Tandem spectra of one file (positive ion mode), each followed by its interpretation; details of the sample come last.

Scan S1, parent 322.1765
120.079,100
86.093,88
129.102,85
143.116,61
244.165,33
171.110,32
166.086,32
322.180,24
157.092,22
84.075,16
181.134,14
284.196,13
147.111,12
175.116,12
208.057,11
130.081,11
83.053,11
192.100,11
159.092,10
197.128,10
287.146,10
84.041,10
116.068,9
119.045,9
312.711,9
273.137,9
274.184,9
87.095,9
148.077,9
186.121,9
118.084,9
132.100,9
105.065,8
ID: Ion formula C16H24N3O4+; adduct and structure open. A better scan would help confirm this. Observed at 155 s.

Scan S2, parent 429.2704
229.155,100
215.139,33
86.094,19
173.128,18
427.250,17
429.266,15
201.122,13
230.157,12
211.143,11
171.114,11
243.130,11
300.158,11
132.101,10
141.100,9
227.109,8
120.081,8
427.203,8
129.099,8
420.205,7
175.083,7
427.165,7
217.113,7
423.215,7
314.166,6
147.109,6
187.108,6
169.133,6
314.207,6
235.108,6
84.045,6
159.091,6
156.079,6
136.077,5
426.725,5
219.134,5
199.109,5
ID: Tentative composition C20H37N4O6+. A better scan would help confirm this. Observed at 156 s.

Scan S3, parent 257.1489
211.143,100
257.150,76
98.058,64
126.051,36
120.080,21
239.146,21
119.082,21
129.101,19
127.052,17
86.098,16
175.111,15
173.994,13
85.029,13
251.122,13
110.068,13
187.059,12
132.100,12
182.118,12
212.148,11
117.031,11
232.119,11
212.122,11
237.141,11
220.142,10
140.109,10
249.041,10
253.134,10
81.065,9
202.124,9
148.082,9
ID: Tentative composition C12H21N2O4+. Observed at 158 s.

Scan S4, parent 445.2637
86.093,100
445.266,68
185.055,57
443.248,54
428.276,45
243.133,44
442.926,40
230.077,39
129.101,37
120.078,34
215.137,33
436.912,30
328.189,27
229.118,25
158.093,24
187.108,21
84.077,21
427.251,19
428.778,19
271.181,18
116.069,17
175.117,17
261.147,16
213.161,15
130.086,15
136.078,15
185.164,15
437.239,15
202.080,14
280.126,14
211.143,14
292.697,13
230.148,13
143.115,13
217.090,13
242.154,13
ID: Precursor loses H2O to 427.251. By mass alone: 130.086 C6H12NO2+. No formula scored well. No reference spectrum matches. Observed at 158 s.

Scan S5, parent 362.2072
362.207,100 "C19H28N3O4+ (precursor)"
247.144,58 "C14H19N2O2+"
120.079,38
263.138,36 "C14H19N2O3+ loss of C5H9NO"
116.068,20
248.146,8
345.179,6 "C19H25N2O4+ loss of NH3"
201.136,6
360.193,5
230.115,5
264.140,5
100.073,4
121.082,3
131.048,3 "C9H7O+"
245.129,3
202.121,2
229.129,2
217.133,2
204.100,2
86.092,2
229.155,2
360.703,1
231.120,1
346.188,1
ID: [M+H]+ of C19H27N3O4; a weak lead is Val-Phe-Pro, CC(C)C(N)C(=O)NC(Cc1ccccc1)C(=O)N1CCCC1C(=O)O or something close to it. Observed at 158 s.

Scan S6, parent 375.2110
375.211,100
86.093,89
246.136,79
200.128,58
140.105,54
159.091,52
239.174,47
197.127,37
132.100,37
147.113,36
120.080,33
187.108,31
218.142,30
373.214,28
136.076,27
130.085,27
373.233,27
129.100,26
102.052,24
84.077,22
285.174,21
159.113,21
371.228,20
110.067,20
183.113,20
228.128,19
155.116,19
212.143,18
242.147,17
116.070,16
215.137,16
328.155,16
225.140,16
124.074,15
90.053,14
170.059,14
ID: By mass alone: 159.091 C10H11N2+, 147.113 C6H15N2O2+, 120.080 C8H10N+, 116.070 C5H10NO2+. No formula scored well. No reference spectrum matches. Observed at 159 s.

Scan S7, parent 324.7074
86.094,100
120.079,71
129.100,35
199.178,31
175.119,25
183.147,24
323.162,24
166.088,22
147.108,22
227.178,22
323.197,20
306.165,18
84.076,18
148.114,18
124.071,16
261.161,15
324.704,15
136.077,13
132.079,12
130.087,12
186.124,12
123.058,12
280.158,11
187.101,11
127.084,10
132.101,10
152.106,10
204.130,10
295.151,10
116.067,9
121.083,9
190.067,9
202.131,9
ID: No formula scored well. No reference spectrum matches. Observed at 159 s.

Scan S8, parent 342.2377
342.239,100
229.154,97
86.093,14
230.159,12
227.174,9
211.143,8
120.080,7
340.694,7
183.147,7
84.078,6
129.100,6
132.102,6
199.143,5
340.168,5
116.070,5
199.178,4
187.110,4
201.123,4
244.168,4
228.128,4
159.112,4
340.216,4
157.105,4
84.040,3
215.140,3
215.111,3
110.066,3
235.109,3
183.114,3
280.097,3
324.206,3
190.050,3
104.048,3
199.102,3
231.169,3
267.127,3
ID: By mass alone: 120.080 C8H10N+. Tentative formulas, best first: C17H32N3O4+ (score 0.09, explains 50%). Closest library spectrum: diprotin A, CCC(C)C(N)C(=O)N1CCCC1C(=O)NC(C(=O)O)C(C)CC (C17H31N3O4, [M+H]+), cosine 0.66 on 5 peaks; too weak to name it. Observed at 161 s.

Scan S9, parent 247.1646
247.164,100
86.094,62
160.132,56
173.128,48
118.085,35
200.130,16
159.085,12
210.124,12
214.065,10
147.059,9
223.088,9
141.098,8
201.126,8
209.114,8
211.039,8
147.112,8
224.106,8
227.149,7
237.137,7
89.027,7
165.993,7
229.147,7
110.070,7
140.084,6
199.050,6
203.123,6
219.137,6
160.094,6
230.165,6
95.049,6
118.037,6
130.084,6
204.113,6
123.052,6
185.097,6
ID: Likely formula C11H22N2O4 ([M+H]+, ion C11H23N2O4+). Observed at 161 s.

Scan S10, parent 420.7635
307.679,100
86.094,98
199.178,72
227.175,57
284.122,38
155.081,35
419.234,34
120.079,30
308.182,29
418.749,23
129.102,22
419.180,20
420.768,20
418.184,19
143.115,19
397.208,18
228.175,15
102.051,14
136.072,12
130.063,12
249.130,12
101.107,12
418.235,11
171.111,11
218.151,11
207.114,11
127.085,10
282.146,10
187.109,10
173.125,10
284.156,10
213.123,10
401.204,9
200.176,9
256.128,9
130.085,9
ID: By mass alone: 155.081 C7H11N2O2+, 130.085 C6H12NO2+, 129.102 C6H13N2O+, 101.107 C5H13N2+. No formula scored well. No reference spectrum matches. Observed at 163 s.

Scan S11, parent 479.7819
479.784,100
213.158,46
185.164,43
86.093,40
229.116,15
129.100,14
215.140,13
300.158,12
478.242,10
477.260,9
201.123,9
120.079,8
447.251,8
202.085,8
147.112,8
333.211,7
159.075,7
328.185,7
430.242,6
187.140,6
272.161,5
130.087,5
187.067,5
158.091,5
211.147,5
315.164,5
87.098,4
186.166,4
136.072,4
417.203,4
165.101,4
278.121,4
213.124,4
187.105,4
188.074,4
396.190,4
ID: By mass alone: 165.101 C9H13N2O+, 158.091 C6H12N3O2+, 147.112 C6H15N2O2+, 120.079 C8H10N+. No formula scored well. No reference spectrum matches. Observed at 164 s.

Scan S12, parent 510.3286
510.325,100 "C25H44N5O6+ (precursor)"
312.192,99 "C17H28O5+•"
197.128,80 "C10H17N2O2+"
169.133,58 "C9H17N2O+"
395.262,35 "C20H35N4O4+"
508.266,33
313.197,28
120.079,23
86.093,22
171.149,21 "C9H19N2O+"
199.144,21
296.196,20 "C15H26N3O3+"
198.129,18
116.067,17
215.137,17 "C10H19N2O3+"
155.083,16
187.107,15 "C8H15N2O3+"
396.267,15
229.156,15 "C14H19N3+•"
507.780,14
507.263,13
200.144,13
130.062,11
499.267,11
143.117,10 "C7H15N2O+"
186.088,10
175.117,10
183.144,9
422.243,9
136.074,9 "C8H10NO+"
242.150,9
300.152,9
378.157,9
498.765,9
171.076,9 "C7H11N2O3+"
87.052,8
ID: [M+H]+ of C25H43N5O6; a weak lead is CC(C)C(N)C(=O)NC(C(=O)N1CCCC1C(=O)NC(C(=O)N1CCCC1C(=O)O)C(C)C)C(C)C or something close to it. Observed at 164 s.
Structure candidates for C25H43N5O6 [M+H]+, most likely first: CC(C)C(N)C(=O)NC(C(=O)N1CCCC1C(=O)NC(C(=O)N1CCCC1C(=O)O)C(C)C)C(C)C 0.41; CC(C)C(N)C(=O)NC(C(=O)NC(C(=O)N1CCCC1C(=O)N1CCCC1C(=O)O)C(C)C)C(C)C 0.07; CC(C)C(NC(=O)C1CCCN1)C(=O)NC(C(=O)NC(C(=O)N1CCCC1C(=O)O)C(C)C)C(C)C (in silico) 0.03; not listed 0.49

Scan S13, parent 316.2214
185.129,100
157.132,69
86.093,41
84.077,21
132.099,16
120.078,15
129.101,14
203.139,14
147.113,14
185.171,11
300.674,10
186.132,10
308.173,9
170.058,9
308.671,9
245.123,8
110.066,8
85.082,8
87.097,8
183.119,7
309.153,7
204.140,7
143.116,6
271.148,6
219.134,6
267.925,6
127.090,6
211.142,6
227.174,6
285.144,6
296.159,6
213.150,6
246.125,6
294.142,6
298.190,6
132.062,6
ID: Tentative composition C15H30N3O4+. A better scan would help confirm this. Observed at 164 s.

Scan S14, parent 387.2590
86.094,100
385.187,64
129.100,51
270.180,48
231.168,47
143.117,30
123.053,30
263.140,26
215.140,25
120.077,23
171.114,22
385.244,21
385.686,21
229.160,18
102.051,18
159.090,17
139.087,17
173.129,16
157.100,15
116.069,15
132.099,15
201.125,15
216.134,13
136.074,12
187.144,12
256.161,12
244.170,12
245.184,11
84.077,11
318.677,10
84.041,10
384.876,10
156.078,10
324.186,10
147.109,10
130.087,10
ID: Tentative composition C18H35N4O5+. Another ion of the same compound would help confirm this. Observed at 165 s.

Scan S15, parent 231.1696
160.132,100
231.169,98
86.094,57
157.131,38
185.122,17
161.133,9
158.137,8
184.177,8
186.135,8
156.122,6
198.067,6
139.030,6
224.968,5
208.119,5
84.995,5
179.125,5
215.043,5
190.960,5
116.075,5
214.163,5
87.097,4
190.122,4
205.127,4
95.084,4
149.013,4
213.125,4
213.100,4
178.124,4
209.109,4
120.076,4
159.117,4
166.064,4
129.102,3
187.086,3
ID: Ion formula C11H23N2O3+; adduct and structure open. A better scan would help confirm this. Observed at 166 s.

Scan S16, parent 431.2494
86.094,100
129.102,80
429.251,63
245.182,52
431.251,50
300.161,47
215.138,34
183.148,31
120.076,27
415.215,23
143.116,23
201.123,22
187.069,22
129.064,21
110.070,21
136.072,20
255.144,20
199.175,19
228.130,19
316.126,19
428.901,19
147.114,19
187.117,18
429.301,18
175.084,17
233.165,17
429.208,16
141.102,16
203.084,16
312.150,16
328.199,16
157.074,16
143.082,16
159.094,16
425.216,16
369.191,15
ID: Ion formula C19H35N4O7+; adduct and structure open. A better scan would help confirm this. Observed at 169 s.

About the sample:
Organism: Mus musculus
MS platform: maXis
Sample: strain: C57Bl/6; method: reverse phase C18, ESI positive, maXis Impact HD; health: NASH, HCC, no IgA; material: feces; antibiotics: none; time: 11 months; genotype: Iga knockout; treatment: high-fat diet; extract: ethanol-water (9:1)
Study: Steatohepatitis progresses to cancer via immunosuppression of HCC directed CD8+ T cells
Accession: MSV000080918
